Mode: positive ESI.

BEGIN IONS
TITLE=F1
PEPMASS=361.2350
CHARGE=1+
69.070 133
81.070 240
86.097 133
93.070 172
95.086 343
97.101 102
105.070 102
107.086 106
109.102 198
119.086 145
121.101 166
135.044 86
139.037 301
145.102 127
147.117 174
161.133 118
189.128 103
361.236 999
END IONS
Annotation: By mass alone: 161.133 C12H17+, 147.117 C11H15+, 145.102 C11H13+, 121.101 C9H13+, 119.086 C9H11+, 109.102 C8H13+, 107.086 C8H11+, 105.070 C8H9+, 97.101 C7H13+, 95.086 C7H11+, 93.070 C7H9+, 86.097 C5H12N+, 81.070 C6H9+, 69.070 C5H9+. Often a marker: 86.097 (leucine or isoleucine immonium); isomers are possible. It comes off at 4.6 min.

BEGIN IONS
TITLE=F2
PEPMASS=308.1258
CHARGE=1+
67.055 80 C5H7+
69.070 88 C5H9+
81.070 133 C6H9+
91.054 66 C7H7+ benzyl/tropylium
93.070 122 C7H9+
95.085 116 C7H11+
105.070 81 C8H9+
107.086 120 C8H11+
109.101 112 C8H13+
119.086 70 C9H11+
121.101 92 C9H13+
135.117 75 C10H15+
145.102 149 C11H13+
149.133 86 C11H17+
151.075 226 C9H11O2+
182.118 159 C10H16NO2+
291.195 119
308.126 999 precursor
END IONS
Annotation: Likely Piperine, O=C(C=CC=Cc1ccc2c(c1)OCO2)N1CCCCC1 (C17H19NO3, [M+Na]+). Another ion of the same compound would help confirm this. It comes off at 4.6 min.

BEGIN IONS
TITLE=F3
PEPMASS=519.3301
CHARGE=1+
81.070 161 C6H9+
83.086 108 C6H11+
85.065 95 C5H9O+
91.890 124
93.070 125 C7H9+
95.086 227 C7H11+
107.086 142 C8H11+
109.101 221 C8H13+
119.086 166 C9H11+
121.101 137 C9H13+
125.096 108 C8H13O+
131.086 103 C10H11+
145.102 174 C11H13+
149.133 122 C11H17+
159.117 154 C12H15+
185.133 99 C14H17+
431.246 98
519.331 999 precursor
END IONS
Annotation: Tentative composition C30H47O7+. This scan alone may not settle the call. It comes off at 4.6 min.
Chance of each structure for C30H46O7 [M+H]+: 25% Cucurbitacin F, CC(C)(O)C=CC(=O)C(C)(O)C1C(O)CC2(C)C3CC=C4C(CC(O)C(O)C4(C)C)C3(C)C(=O)CC12C; 75% other

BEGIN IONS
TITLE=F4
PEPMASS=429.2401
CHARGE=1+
67.055 59 C5H7+
81.070 107 C6H9+
93.070 61 C7H9+
95.086 101 C7H11+
107.086 60 C8H11+
109.101 129 C8H13+
121.102 89 C9H13+
123.117 63 C9H15+
133.102 77 C10H13+
135.081 59 C9H11O+
135.117 67 C10H15+
149.096 162 C10H13O+
150.100 70
159.117 54 C12H15+
161.133 60 C12H17+
165.091 117 C10H13O2+
189.128 65 C13H17O+
429.241 999 precursor
END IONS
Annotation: Tentative composition C24H38KO4+. This scan alone may not settle the call. It comes off at 4.6 min.

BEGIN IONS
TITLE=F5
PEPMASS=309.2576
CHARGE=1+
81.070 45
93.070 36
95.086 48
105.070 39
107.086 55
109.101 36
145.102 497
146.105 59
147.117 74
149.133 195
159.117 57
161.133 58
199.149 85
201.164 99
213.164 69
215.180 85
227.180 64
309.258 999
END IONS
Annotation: Candidate ion formulas, none certain: C23H33+ 0.81. If C23H33+: main product ions: 227.180 C17H23+, 215.180 C16H23+, 213.164 C16H21+, 201.164 C15H21+, 199.149 C15H19+, 161.133 C12H17+, 159.117 C12H15+, 149.133 C11H17+, 147.117 C11H15+, 145.102 C11H13+, 109.101 C8H13+, 107.086 C8H11+, 105.070 C8H9+, 95.086 C7H11+, 93.070 C7H9+, 81.070 C6H9+. It comes off at 4.7 min.

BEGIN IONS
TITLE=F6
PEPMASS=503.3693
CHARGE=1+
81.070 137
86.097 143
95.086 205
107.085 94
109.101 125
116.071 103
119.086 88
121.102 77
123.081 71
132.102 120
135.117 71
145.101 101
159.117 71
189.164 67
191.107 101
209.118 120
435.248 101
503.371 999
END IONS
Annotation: Candidate ion formulas, none certain: C26H51N2O7+ 0.65. If C26H51N2O7+: fragment formulas: 209.118 C12H17O3+, 191.107 C12H15O2+, 189.164 C14H21+, 159.117 C12H15+, 145.101 C11H13+, 135.117 C10H15+, 132.102 C6H14NO2+, 123.081 C8H11O+, 121.102 C9H13+, 119.086 C9H11+, 116.071 C5H10NO2+, 109.101 C8H13+, 107.085 C8H11+, 95.086 C7H11+, 86.097 C5H12N+, 81.070 C6H9+. It comes off at 4.7 min.

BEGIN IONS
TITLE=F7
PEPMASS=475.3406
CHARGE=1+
67.055 94 C5H7+
81.070 207 C6H9+
93.070 137 C7H9+
95.086 219 C7H11+
107.086 156 C8H11+
109.101 186 C8H13+
121.102 202 C9H13+
123.117 115 C9H15+
130.066 237
133.102 103 C10H13+
135.117 130 C10H15+
149.096 119 C10H13O+
151.076 228 C9H11O2+
165.091 999 C10H13O2+
166.095 106
186.128 178
191.107 227 C12H15O2+
277.216 170 C18H29O2+
END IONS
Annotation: Tentative composition C29H47O5+. This scan alone may not settle the call. It comes off at 4.7 min.

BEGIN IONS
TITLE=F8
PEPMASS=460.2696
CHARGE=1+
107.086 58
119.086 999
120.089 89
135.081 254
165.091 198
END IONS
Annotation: Candidate ion formulas, none certain: C26H38NO6+ 0.82. If C26H38NO6+: fragment formulas: 165.091 C10H13O2+, 135.081 C9H11O+, 119.086 C9H11+, 107.086 C8H11+. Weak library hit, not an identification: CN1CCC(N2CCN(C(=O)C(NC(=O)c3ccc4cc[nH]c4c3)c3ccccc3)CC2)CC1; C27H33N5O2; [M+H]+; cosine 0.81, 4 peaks. It comes off at 4.8 min.

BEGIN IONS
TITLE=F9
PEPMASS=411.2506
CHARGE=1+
67.054 9 C5H7+
69.070 10 C5H9+
79.054 9 C6H7+
81.070 21 C6H9+
91.889 13
95.086 18 C7H11+
107.086 17 C8H11+
109.101 19 C8H13+
119.086 13 C9H11+
121.101 12 C9H13+
131.086 11 C10H11+
135.117 11 C10H15+
147.117 14 C11H15+
159.117 10 C12H15+
175.112 16 C12H15O+
357.272 11
375.280 12
411.251 999 precursor
END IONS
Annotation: Tentative composition C24H36NaO4+. It comes off at 4.8 min.

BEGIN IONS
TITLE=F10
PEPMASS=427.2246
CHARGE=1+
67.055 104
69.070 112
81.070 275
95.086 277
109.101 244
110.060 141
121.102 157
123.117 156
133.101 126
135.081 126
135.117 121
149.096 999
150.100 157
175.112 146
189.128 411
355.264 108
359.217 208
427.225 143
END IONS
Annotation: By mass alone: 149.096 C10H13O+, 135.117 C10H15+, 135.081 C9H11O+, 133.101 C10H13+, 123.117 C9H15+, 121.102 C9H13+, 110.060 C6H8NO+, 109.101 C8H13+, 95.086 C7H11+, 81.070 C6H9+, 69.070 C5H9+, 67.055 C5H7+. Candidate ion formulas, none certain: C24H31N2O5+ 0.13. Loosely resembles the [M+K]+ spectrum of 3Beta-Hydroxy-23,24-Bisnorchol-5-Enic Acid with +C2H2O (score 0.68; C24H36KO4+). It comes off at 4.8 min.

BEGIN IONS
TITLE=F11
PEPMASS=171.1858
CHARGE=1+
72.045 89
72.081 85 C4H10N+ (C6H13N lost)
86.097 77 C5H12N+ (C5H11N lost)
88.953 58
89.071 106
100.112 999 C6H14N+ (C4H9N lost)
101.116 46
113.108 107 C6H13N2+ (C4H10 lost)
128.144 56 C8H18N+ (C2H5N lost)
142.147 443
171.186 122 precursor
END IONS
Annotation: C10H23N2+; most likely C10H22N2 as [M+H]+. No structure assigned. It comes off at 4.8 min.
Chance of each structure for C10H22N2 [M+H]+: 17% N,N,N',N'-tetraethylethene-1,2-diamine, CCN(C=CN(CC)CC)CC; 83% other

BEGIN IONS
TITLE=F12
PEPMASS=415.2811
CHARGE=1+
81.070 26 C6H9+
95.086 23 C7H11+
107.086 17 C8H11+
109.101 29 C8H13+
119.086 169 C9H11+
120.089 17
121.101 14 C9H13+
123.117 14 C9H15+
133.102 14 C10H13+
135.117 16 C10H15+
147.117 12 C11H15+
149.096 15 C10H13O+
165.091 16 C10H13O2+
215.180 33 C16H23+
255.211 11 C19H27+
357.279 53 C24H37O2+ (H3NaO2 lost)
399.327 13
415.282 999 precursor
END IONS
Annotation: Tentatively Deoxycholic acid, CC(CCC(=O)O)C1CCC2C3CCC4CC(O)CCC4(C)C3CC(O)C12C (C24H40O4, [M+Na]+). It comes off at 4.9 min.
Chance of each structure for C24H40O4 [M+Na]+: 63% Deoxycholic acid, CC(CCC(=O)O)C1CCC2C3CCC4CC(O)CCC4(C)C3CC(O)C12C; 37% other

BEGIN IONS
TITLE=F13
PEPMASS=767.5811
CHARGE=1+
81.070 91 C6H9+
95.086 71 C7H11+
109.101 56 C8H13+
135.117 94 C10H15+
147.117 64 C11H15+
149.133 71 C11H17+
161.133 75 C12H17+
175.148 68 C13H19+
195.139 81 C12H19O2+
215.180 115 C16H23+
221.154 63 C14H21O2+
229.195 57 C17H25+
243.211 58 C18H27+
247.169 58 C16H23O2+
321.258 74 C24H33+
339.269 135 C24H35O+
357.279 999 C24H37O2+
358.282 243
END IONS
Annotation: [M+H]+ of C48H78O7; a weak lead is CC(CCC(=O)OC1CCC2(C)C(CCC3C2CC(O)C2(C)C(C(C)CCC(=O)O)CCC32)C1)C1CCC2C3CCC4CC(O)CCC4(C)C3CC(O)C12C or something close to it. It comes off at 4.9 min.

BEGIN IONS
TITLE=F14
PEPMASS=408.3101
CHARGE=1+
95.086 74 C7H11+
107.086 75 C8H11+
121.101 86 C9H13+
135.117 96 C10H15+
147.117 86 C11H15+
159.117 76 C12H15+
161.133 76 C12H17+
213.164 98 C16H21+
319.242 106 C24H31+ (H11NO4 lost)
337.253 458 C24H33O+ (H9NO3 lost)
338.256 133
339.269 77
355.263 999 C24H35O2+ (2 H2O + NH3 lost)
356.267 281
357.279 596
373.274 358 C24H37O3+ (H2O + NH3 lost)
374.277 98
408.311 76 precursor
END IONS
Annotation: [M+NH4]+ of C24H38O4; a weak lead is 7alpha-hydroxy-3-oxo-5beta-cholan-24-oate, CC(CCC(=O)O)C1CCC2C3C(O)CC4CC(=O)CCC4(C)C3CCC12C or something close to it. It comes off at 4.9 min.
Chance of each structure for C24H38O4 [M+NH4]+: 42% 7alpha-hydroxy-3-oxo-5beta-cholan-24-oate, CC(CCC(=O)O)C1CCC2C3C(O)CC4CC(=O)CCC4(C)C3CCC12C; 24% 12alpha-hydroxy-3-oxo-5beta-cholan-24-oate, CC(CCC(=O)O)C1CCC2C3CCC4CC(=O)CCC4(C)C3CC(O)C12C; 6% 3beta-Hydroxy-11-oxo-5beta-cholan-24-oic Acid, CC(CCC(=O)O)C1CCC2C3CCC4CC(O)CCC4(C)C3C(=O)CC12C; 5% CC(CCC(=O)O)C1CCC2C3CC(=O)C4CC(O)CCC4(C)C3CCC12C; 23% other

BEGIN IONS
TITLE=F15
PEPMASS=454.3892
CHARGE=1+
69.070 61 C5H9+
81.070 108 C6H9+
95.086 104 C7H11+
107.086 69 C8H11+
109.101 127 C8H13+
145.102 58 C11H13+
147.117 63 C11H15+
159.117 64 C12H15+
201.164 64 C15H21+
213.164 65 C16H21+
227.180 70 C17H23+
253.195 73
365.320 999 C27H41+ (H11NO4 lost)
366.324 304
383.331 548 C27H43O+ (H9NO3 lost)
384.334 171
401.342 82 C27H45O2+ (2 H2O + NH3 lost)
415.282 260
END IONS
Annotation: [M+NH4]+ of C27H48O4; probably 5beta-cholestane-3alpha,7alpha,12alpha,26-tetrol, CC(CO)CCCC(C)C1CCC2C3C(O)CC4CC(O)CCC4(C)C3CC(O)C12C or a near isomer. It comes off at 5.0 min.
Chance of each structure for C27H48O4 [M+NH4]+: 11% Cholestane-3,7,12,25-tetrol, CC(CCCC(C)(C)O)C1CCC2C3C(O)CC4CC(O)CCC4(C)C3CC(O)C12C; 8% 5beta-cholestane-3alpha,7alpha,12alpha,26-tetrol, CC(CO)CCCC(C)C1CCC2C3C(O)CC4CC(O)CCC4(C)C3CC(O)C12C; 5% 5beta-cholestane-3alpha,7alpha,12alpha,24-tetrol, CC(C)C(O)CCC(C)C1CCC2C3C(O)CC4CC(O)CCC4(C)C3CC(O)C12C; 3% 5beta-Cholestane-3alpha,7alpha,12alpha,23-tetrol, CC(C)CC(O)CC(C)C1CCC2C3C(O)CC4CC(O)CCC4(C)C3CC(O)C12C; 73% other

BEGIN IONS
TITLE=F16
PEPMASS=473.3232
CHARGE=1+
69.070 33 C5H9+
80.948 331
81.070 48 C6H9+
82.945 53
93.070 28 C7H9+
95.086 60 C7H11+
97.065 38 C6H9O+
107.086 44 C8H11+
109.101 59 C8H13+
119.086 28 C9H11+
121.101 57 C9H13+
133.102 50 C10H13+
135.117 32 C10H15+
141.091 47 C8H13O2+
149.096 29 C10H13O+
165.091 82 C10H13O2+
205.123 39 C13H17O2+
473.324 999 precursor
END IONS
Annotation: Tentative composition C27H46NaO5+. Another ion of the same compound would help confirm this. It comes off at 5.0 min.

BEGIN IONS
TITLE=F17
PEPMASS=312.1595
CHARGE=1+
69.070 147 C5H9+
84.081 77 C5H10N+ tetrahydropyridinium (piperidine type)
86.097 122 C5H12N+ from *N1CCCCC1
112.076 564 C6H10NO+ from *C(=O)N1CCCCC1
131.050 154 C9H7O+
141.070 168 C11H9+
161.060 118 C10H9O2+
164.107 47 C10H14NO+ from *C=CC=CC(=O)N1CCCCC1
169.065 480 C12H9O+
170.068 60
197.060 187 C13H9O2+
199.076 193 C13H11O2+ from *C=CC=CC=Cc1ccc2c(c1)OCO2
227.070 999 C14H11O3+ from *C(=O)C=CC=CC=Cc1ccc2c(c1)OCO2
228.074 166
312.160 220 precursor
END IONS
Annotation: Likely Piperettine, O=C(C=CC=CC=Cc1ccc2c(c1)OCO2)N1CCCCC1 (C19H21NO3, [M+H]+). Likely class: Benzodioxoles. It comes off at 5.0 min.
Chance of each structure for C19H21NO3 [M+H]+: 72% Piperettine, O=C(C=CC=CC=Cc1ccc2c(c1)OCO2)N1CCCCC1; 28% other

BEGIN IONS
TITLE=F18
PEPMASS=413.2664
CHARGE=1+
81.070 35 C6H9+
93.070 21 C7H9+
95.086 33 C7H11+
107.086 35 C8H11+
109.101 22 C8H13+
119.086 350 C9H11+
121.101 35 C9H13+
135.117 23 C10H15+
145.102 31 C11H13+
147.117 37 C11H15+
159.117 32 C12H15+
213.164 37 C16H21+
215.180 35 C16H23+
227.180 28 C17H23+
359.286 28
395.296 23
397.311 128
413.267 999 precursor
END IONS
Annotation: Tentative composition C24H38NaO4+. It comes off at 5.0 min.
Chance of each structure for C24H38O4 [M+Na]+: 21% Apocholic acid, CC(CCC(=O)O)C1CCC2=C3CCC4CC(O)CCC4(C)C3CC(O)C21C; 18% 7alpha-hydroxy-3-oxo-5beta-cholan-24-oate, CC(CCC(=O)O)C1CCC2C3C(O)CC4CC(=O)CCC4(C)C3CCC12C; 13% CC(CCC(=O)O)C1CCC2C3CC(=O)C4CC(O)CCC4(C)C3CCC12C; 5% 3beta-Hydroxy-11-oxo-5beta-cholan-24-oic Acid, CC(CCC(=O)O)C1CCC2C3CCC4CC(O)CCC4(C)C3C(=O)CC12C; 43% other

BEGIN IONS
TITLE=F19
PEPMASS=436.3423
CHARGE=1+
69.070 285 C5H9+
81.070 453 C6H9+
95.086 353 C7H11+
99.081 211 C6H11O+
107.086 241 C8H11+
109.101 264 C8H13+
113.096 381 C7H13O+
121.102 196 C9H13+
135.117 220 C10H15+
147.117 195 C11H15+
151.076 911 C9H11O2+
159.117 212 C12H15+
187.149 196 C14H19+
191.107 518 C12H15O2+
205.123 253 C13H17O2+
349.289 467
367.300 999
385.311 548
END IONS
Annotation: Composition C26H46NO4+; not identified further. It comes off at 5.0 min.

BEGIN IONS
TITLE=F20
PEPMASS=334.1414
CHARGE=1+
67.055 173 C5H7+
69.070 295 C5H9+
81.070 430 C6H9+
83.086 259 C6H11+
93.070 210 C7H9+
95.086 339 C7H11+
97.101 220 C7H13+
107.086 170 C8H11+
109.101 264 C8H13+
119.086 142 C9H11+
121.101 243 C9H13+
133.102 170 C10H13+
135.117 153 C10H15+
147.117 156 C11H15+
151.076 509 C9H11O2+
165.091 184 C10H13O2+
191.107 159 C12H15O2+
334.142 999 precursor
END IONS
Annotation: Likely Piperettine, O=C(C=CC=CC=Cc1ccc2c(c1)OCO2)N1CCCCC1 (C19H21NO3, [M+Na]+). Another ion of the same compound would help confirm this. It comes off at 5.0 min.

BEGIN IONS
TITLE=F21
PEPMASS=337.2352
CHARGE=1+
57.070 32 C4H9+
67.055 26 C5H7+
71.086 47 C5H11+
81.070 51 C6H9+
83.086 22 C6H11+
85.101 26 C6H13+
89.060 91
93.070 29 C7H9+
95.086 74 C7H11+
97.065 22 C6H9O+
107.086 35 C8H11+
109.101 30 C8H13+
121.102 39 C9H13+
133.086 46
133.101 36 C10H13+
223.130 24
321.263 42
337.235 999 precursor
END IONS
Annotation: Tentative composition C18H34NaO4+. This scan alone may not settle the call. It comes off at 5.1 min.

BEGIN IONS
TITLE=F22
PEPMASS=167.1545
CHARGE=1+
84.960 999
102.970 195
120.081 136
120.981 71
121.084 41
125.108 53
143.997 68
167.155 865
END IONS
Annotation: Tentative composition C10H19N2+. This spectrum alone may not be enough to confirm it. Much of the strong signal is not assigned to this ion. It comes off at 5.1 min.

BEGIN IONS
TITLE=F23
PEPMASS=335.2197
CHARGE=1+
57.070 37 C4H9+
69.070 51 C5H9+
81.070 98 C6H9+
83.086 34 C6H11+
95.086 117 C7H11+
97.101 47 C7H13+
107.086 57 C8H11+
109.101 65 C8H13+
119.086 54 C9H11+
121.101 63 C9H13+
123.117 41 C9H15+
133.102 47 C10H13+
135.117 41 C10H15+
147.117 44 C11H15+
163.148 50 C12H19+
165.164 31 C12H21+
191.180 42 C14H23+
335.220 999 precursor
END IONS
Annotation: Tentative composition C18H32NaO4+. Another ion of the same compound would help confirm this. It comes off at 5.1 min.

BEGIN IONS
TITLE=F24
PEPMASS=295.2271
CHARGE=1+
57.070 137 C4H9+
67.055 134 C5H7+
69.070 263 C5H9+
71.086 170 C5H11+
79.054 127 C6H7+
81.070 332 C6H9+
83.086 201 C6H11+
90.977 284
93.070 195 C7H9+
95.086 220 C7H11+
97.101 156 C7H13+
109.101 186 C8H13+
121.102 138 C9H13+
151.112 166 C10H15O+
158.964 120
236.238 999
277.216 448 C18H29O2+ (H2O lost)
295.227 334 precursor
END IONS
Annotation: Composition C18H31O3+; not identified further. It comes off at 5.1 min.

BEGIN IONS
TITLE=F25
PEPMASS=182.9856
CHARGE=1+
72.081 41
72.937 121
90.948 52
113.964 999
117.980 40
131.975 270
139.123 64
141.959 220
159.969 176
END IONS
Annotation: Reads as inorganic or metal-containing ion. It comes off at 5.2 min.

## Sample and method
Organism or sample type: Homo sapiens
Instrument: Q Exactive
Preparation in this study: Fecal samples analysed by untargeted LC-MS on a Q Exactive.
Material: feces
Clinical group: inflammatory bowel disease
Study: IBD Stool Samples Metabolomics
Tags: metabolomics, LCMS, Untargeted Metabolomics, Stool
